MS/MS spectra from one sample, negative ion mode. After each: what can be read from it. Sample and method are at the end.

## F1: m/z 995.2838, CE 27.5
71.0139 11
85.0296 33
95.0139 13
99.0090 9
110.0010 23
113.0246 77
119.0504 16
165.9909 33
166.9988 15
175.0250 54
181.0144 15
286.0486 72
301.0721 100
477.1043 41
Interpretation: Small ions: 113.0246 C5H5O3-, 99.0090 C4H3O3-, 95.0139 C5H3O2-, 85.0296 C4H5O2-, 71.0139 C3H3O2-. Often a marker: 113.0246 (hexuronic acid or hexose fragment); isomers are possible. No confident formula. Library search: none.

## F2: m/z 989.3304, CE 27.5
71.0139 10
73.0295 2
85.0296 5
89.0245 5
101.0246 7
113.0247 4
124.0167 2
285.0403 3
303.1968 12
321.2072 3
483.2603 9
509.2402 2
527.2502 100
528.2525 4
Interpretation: Small ions: 101.0246 C4H5O3-, 89.0245 C3H5O3-, 71.0139 C3H3O2-. No confident formula. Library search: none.

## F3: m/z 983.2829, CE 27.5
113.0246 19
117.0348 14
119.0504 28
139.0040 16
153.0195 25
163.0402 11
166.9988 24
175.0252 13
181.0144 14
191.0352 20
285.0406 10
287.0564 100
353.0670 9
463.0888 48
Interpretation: Best ion formula, uncertain: C47H51O23-. Confidence 0.58.
Annotated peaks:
113.0246: C5H5O3-
117.0348: C8H5O-
119.0504: C8H7O-
153.0195: C7H5O4-
163.0402: C9H7O3-
175.0252: C6H7O6-
181.0144: C8H5O5-
191.0352: C10H7O4-
285.0406: C15H9O6-
287.0564: C15H11O6-
353.0670: C19H13O7-
463.0888: C21H19O12-

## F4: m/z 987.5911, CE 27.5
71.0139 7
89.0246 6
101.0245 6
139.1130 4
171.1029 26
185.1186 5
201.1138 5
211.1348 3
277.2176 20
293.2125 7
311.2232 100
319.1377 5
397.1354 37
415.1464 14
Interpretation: Small ions: 171.1029 C9H15O3-, 101.0245 C4H5O3-, 89.0246 C3H5O3-, 71.0139 C3H3O2-. No confident formula. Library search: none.

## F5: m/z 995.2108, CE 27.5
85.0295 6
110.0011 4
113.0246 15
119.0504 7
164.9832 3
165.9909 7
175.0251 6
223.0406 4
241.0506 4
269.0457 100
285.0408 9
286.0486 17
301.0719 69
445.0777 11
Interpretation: Small ions: 113.0246 C5H5O3-, 85.0295 C4H5O2-. No confident formula. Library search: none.

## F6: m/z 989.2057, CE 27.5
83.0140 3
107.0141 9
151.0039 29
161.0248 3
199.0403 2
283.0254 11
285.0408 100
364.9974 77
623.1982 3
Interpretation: Likely formula C39H44O27 ([M+HCOO]-, ion C40H45O29-). Confidence 0.79.
Annotated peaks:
285.0408: C15H9O6-

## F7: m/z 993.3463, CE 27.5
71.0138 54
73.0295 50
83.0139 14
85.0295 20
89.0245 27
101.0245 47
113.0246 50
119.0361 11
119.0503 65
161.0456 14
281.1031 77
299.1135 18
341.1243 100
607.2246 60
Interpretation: Small ions: 161.0456 C6H9O5-, 119.0361 C5H3N4-, 113.0246 C5H5O3-, 101.0245 C4H5O3-, 89.0245 C3H5O3-, 85.0295 C4H5O2-, 83.0139 C4H3O2-, 73.0295 C3H5O2-, 71.0138 C3H3O2-. Often a marker: 113.0246 (hexuronic acid or hexose fragment), 89.0245 (lactate); isomers are possible. No confident formula. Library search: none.

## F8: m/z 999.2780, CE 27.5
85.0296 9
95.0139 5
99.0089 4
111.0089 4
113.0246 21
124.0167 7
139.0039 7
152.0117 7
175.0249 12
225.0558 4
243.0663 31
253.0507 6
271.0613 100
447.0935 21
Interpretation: Small ions: 113.0246 C5H5O3-, 85.0296 C4H5O2-. Often a marker: 113.0246 (hexuronic acid or hexose fragment); isomers are possible. No confident formula. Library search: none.

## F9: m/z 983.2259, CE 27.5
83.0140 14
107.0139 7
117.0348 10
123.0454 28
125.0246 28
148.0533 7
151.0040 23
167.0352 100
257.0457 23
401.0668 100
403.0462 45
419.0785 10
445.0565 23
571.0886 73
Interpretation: Small ions: 125.0246 C6H5O3-, 123.0454 C7H7O2-, 83.0140 C4H3O2-. No confident formula. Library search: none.

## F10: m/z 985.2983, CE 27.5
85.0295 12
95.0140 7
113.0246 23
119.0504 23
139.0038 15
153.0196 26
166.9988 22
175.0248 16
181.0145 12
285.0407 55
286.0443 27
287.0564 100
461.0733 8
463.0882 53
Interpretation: Small ions: 113.0246 C5H5O3-, 95.0140 C5H3O2-, 85.0295 C4H5O2-. Often a marker: 113.0246 (hexuronic acid or hexose fragment); isomers are possible. No confident formula. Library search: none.

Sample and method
Species named by the depositors: Scutellaria barbata
Mass spectrometer: Q Exactive
Data set: Reference metabolome of Scutellaria barbata, several tissues, redundant spectra removed
